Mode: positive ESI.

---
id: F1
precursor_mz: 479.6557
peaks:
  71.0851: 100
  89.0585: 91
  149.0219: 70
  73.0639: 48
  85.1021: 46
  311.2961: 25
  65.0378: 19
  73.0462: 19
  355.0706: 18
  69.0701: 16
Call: Likely siloxane background ion. A better scan would help confirm this. Confidence 0.93. Observed at 12.3 min.

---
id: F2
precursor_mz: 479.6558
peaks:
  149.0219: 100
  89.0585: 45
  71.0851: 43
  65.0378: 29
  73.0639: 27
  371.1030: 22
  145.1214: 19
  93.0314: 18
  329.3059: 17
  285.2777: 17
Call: Likely siloxane background ion. A better scan would help confirm this. Confidence 0.93. Observed at 12.3 min.

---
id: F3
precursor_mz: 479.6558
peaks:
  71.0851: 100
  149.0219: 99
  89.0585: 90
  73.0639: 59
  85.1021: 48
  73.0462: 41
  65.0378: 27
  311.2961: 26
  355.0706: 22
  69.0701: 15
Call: By mass alone: 69.0701 C5H9+. No formula scored well. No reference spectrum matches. Observed at 12.3 min.

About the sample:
Organism listed for the study: Water
Method: in-house method, reversed-phase LC-HRMS
Material: drinking water passive sampler extract
